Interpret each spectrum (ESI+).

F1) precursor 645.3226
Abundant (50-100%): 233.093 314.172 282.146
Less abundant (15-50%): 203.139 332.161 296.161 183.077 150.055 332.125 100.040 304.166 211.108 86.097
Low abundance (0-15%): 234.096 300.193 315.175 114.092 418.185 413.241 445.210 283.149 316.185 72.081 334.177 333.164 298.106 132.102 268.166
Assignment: Fragments with one fitting formula: 132.102 C6H14NO2+, 114.092 C6H12NO+, 100.040 C4H6NO2+, 86.097 C5H12N+, 72.081 C4H10N+. Possible markers: 86.097 (leucine or isoleucine immonium). tR 14.6 min.

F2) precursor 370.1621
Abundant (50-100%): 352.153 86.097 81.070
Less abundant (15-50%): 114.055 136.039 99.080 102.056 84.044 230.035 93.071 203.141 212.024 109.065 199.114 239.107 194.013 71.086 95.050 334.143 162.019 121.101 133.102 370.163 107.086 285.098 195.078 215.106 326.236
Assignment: Best ion formula, uncertain: C19H25NNaO5+. This scan alone may not settle the call. Confidence 0.78. tR 14.5 min.
Assigned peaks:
  71.086 C5H11+
  81.070 C6H9+
  84.044 C4H6NO+
  86.097 C5H12N+
  93.071 C7H9+
  95.050 C6H7O+
  99.080 C6H11O+
  102.056 C4H8NO2+
  107.086 C8H11+
  109.065 C7H9O+
  114.055 C5H8NO2+
  121.101 C9H13+
  133.102 C10H13+
  136.039 C7H6NO2+
  195.078 C12H12NaO+ (C7H13NO4 lost)
  203.141 C12H20NaO+ (C7H5NO4 lost)
  215.106 C14H15O2+ (C5H10NNaO3 lost)
  239.107 C16H15O2+ (C3H10NNaO3 lost)
  285.098 C14H16NNaO4+•
  352.153 C19H23NNaO4+ (H2O lost)
  370.163 precursor

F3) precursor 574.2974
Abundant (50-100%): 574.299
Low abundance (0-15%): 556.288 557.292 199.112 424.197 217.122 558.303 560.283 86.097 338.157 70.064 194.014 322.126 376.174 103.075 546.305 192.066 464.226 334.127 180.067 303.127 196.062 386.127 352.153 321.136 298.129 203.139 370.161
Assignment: Best ion formula, uncertain: C29H45NNaO9+. Confidence 0.80. tR 14.5 min.
Assigned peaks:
  70.064 C4H8N+
  86.097 C5H12N+
  103.075 C5H11O2+
  192.066 C10H10NO3+
  196.062 C9H10NO4+
  199.112 C14H15O+
  217.122 C14H17O2+
  298.129 C14H20NO6+
  303.127 C20H17NO2+•
  322.126 C14H21NNaO6+
  334.127 C15H21NNaO6+
  338.157 C15H25NNaO6+
  352.153 C19H23NNaO4+
  376.174 C18H27NNaO6+ (C11H18O3 lost)
  424.197 C21H30NO8+ (C8H15NaO lost)
  464.226 C22H35NNaO8+ (C7H10O lost)
  546.305 C28H45NNaO8+ (CO lost)
  556.288 C29H43NNaO8+ (H2O lost)
  560.283 C28H43NNaO9+ (CH2 lost)
  574.299 precursor

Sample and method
Organism: Streptomyces
Acquired on: maXis
Preparation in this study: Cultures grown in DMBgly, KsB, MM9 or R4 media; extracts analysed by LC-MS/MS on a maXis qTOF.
Strain: DH12
Medium: R4
Data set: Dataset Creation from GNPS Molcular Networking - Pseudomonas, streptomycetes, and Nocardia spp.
Keywords: paired omics, Pseudomonas, Nocardia, Streptomycetes
MassIVE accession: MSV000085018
